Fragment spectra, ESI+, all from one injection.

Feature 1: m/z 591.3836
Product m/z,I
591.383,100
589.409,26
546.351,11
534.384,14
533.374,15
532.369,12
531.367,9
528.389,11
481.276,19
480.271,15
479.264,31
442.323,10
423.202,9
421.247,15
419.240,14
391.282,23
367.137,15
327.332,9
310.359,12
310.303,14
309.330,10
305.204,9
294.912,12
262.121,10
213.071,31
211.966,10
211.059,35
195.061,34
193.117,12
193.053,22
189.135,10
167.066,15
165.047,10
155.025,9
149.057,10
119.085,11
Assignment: Best ion formula, uncertain: C32H56NaO8+. This spectrum alone may not be enough to confirm it. Confidence 0.51. Elutes at 614 s.

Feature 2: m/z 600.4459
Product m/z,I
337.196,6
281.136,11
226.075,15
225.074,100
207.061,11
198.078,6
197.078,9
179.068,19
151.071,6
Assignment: C33H62NO8+; most likely C33H58O8 as [M+NH4]+. No structure assigned. A better scan would help confirm this. Confidence 0.77. Elutes at 617 s.

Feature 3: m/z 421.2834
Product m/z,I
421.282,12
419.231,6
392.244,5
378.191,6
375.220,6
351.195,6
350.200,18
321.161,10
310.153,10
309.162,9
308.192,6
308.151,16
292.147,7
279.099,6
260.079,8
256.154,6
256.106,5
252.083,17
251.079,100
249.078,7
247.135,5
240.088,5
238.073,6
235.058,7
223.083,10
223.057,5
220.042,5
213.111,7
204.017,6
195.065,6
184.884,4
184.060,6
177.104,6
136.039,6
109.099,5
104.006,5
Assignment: C27H37N2O2+; most likely C27H36N2O2 as [M+H]+. No structure assigned. Likely class: Anthracenes. Confidence 0.74. Elutes at 623 s.
Ranked candidates for C27H36N2O2 [M+H]+: 1-(2-ethylhexylamino)-4-(pentylamino)anthracene-9,10-dione, CCCCCNc1ccc(NCC(CC)CCCC)c2c1C(=O)c1ccccc1C2=O (0.38); CCCCC(CC)CNc1ccc(NCCC(C)C)c2c1C(=O)c1ccccc1C2=O (0.17); other (0.45)

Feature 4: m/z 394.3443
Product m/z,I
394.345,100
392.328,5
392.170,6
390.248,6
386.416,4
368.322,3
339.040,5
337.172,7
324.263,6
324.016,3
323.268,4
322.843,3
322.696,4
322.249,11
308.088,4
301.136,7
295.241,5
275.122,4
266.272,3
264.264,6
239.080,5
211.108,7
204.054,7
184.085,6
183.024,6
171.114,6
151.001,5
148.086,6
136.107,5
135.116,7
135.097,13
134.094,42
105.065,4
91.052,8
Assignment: Ion formula C28H44N+; adduct and structure open. A better scan would help confirm this. Elutes at 636 s.

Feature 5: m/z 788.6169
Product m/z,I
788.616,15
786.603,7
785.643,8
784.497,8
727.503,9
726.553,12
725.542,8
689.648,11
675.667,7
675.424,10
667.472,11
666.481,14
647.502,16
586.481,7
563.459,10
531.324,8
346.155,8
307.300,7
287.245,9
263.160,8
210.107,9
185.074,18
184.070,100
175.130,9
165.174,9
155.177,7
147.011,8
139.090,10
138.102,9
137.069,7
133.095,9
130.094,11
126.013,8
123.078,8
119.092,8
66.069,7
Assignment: Peaks explained: 725.542 C42H78O7P+, 647.502 C36H72O7P+, 307.300 C21H39O+. Best ion formula, uncertain: C44H87NO8P+. Elutes at 637 s.

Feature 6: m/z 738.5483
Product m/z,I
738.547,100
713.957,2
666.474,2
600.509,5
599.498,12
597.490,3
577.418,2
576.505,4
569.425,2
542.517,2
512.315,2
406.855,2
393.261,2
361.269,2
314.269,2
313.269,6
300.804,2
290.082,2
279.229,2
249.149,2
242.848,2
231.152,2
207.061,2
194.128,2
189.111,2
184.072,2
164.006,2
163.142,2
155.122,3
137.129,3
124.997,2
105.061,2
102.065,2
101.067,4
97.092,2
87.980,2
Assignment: Probably HexCer 34:1;O3, C40H77NO9, as [M+Na]+. Another ion of the same compound would help confirm this. Confidence 0.73. Elutes at 641 s.

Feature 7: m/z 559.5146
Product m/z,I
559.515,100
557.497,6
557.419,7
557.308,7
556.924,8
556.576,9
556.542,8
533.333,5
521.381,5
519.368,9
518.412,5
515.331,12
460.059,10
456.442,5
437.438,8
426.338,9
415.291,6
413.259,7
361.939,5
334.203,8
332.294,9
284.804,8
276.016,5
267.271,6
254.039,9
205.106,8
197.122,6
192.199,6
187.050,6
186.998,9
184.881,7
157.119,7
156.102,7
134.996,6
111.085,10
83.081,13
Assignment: Ion formula C34H68N2NaO2+; adduct and structure open. Another ion of the same compound would help confirm this. Elutes at 642 s.

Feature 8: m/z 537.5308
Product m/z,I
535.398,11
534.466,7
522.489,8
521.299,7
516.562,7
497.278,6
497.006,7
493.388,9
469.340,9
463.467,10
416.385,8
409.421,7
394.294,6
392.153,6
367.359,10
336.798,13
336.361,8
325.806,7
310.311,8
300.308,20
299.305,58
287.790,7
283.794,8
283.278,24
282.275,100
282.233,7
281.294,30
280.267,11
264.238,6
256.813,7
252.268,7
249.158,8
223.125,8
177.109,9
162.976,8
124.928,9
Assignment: Best ion formula, uncertain: C34H69N2O2+. A better scan would help confirm this. Some main peaks are unassigned, so the spectrum may be mixed. Elutes at 645 s.

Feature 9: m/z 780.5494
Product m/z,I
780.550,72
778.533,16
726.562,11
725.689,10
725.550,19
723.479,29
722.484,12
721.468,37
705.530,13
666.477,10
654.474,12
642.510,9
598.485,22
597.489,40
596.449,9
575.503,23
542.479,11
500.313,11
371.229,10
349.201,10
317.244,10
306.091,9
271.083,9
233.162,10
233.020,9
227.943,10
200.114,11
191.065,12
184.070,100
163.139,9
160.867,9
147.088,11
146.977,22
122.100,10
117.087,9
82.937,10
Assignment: Best ion formula, uncertain: C42H80NNaO8P+. Confidence 0.64. Elutes at 647 s.

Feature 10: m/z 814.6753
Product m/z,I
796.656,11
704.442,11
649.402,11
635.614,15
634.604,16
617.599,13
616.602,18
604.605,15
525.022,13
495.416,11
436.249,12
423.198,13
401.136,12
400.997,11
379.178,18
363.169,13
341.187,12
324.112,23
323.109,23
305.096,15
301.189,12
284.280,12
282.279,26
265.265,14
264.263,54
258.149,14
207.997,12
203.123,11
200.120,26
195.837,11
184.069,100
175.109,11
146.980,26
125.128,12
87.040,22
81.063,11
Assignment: Fragment formulas: 635.614 C45H79O+, 616.602 C41H78NO2+, 604.605 C40H78NO2+, 282.279 C18H36NO+. Best ion formula, uncertain: C47H92NO9+. Elutes at 648 s.

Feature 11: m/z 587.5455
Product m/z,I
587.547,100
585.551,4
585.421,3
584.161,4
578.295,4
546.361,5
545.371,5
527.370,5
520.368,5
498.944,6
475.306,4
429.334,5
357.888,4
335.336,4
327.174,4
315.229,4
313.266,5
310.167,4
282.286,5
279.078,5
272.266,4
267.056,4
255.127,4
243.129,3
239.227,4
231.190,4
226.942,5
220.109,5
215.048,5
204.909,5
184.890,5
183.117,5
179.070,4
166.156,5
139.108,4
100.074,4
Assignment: Best ion formula, uncertain: C36H72N2NaO2+. Another ion of the same compound would help confirm this. Elutes at 657 s.

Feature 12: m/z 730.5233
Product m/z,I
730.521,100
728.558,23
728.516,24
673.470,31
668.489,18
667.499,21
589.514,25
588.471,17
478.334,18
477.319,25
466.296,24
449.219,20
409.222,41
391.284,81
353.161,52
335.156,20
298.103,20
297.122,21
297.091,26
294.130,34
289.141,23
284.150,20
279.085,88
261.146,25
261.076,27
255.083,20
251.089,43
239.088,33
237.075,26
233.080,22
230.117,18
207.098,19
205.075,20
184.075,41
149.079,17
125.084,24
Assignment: Formula candidates: C40H76NO8S+ 0.08. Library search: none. Elutes at 668 s.

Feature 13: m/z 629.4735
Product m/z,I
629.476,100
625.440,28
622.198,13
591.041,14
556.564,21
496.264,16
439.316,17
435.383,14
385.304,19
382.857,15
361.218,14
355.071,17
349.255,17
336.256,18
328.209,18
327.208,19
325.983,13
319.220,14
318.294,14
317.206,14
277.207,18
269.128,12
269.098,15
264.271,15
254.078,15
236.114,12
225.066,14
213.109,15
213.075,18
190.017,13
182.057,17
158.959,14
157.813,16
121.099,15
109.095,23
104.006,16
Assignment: Best ion formula, uncertain: C37H66NaO6+. Another ion of the same compound would help confirm this. Some main peaks are unassigned, so the spectrum may be mixed. Elutes at 676 s.

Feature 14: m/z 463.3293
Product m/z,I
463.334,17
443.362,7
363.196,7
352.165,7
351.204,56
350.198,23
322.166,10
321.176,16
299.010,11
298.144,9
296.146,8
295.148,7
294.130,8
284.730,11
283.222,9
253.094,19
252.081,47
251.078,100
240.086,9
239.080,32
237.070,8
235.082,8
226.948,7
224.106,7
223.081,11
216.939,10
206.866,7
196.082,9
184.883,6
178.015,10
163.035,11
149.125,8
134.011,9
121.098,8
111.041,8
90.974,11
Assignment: Best ion formula, uncertain: C30H43N2O2+. Elutes at 677 s.

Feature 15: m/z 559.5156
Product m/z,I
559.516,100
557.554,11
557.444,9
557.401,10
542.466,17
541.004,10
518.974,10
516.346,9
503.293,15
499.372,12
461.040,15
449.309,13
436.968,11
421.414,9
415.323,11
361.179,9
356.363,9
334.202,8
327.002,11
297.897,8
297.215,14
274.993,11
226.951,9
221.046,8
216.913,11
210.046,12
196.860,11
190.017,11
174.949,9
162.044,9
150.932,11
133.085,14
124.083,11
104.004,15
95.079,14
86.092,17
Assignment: Best ion formula, uncertain: C34H68N2NaO2+. Another ion of the same compound would help confirm this. Some main peaks are unassigned, so the spectrum may be mixed. Elutes at 679 s.

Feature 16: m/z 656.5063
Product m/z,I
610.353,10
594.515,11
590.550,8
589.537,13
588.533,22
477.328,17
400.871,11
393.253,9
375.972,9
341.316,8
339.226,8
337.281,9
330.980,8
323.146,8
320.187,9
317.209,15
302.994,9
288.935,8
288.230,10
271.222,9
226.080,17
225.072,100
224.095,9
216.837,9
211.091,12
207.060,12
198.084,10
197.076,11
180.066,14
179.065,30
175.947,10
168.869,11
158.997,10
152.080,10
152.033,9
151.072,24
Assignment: Best ion formula, uncertain: C37H70NO8+. A better scan would help confirm this. Elutes at 681 s.

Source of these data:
Organism listed for the study: Homo sapiens
Instrument: maXis
Preparation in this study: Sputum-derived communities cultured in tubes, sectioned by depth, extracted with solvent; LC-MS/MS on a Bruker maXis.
Treatment: untreated
Material: sputum culture section
Title: 3D WinCF Tubes
MassIVE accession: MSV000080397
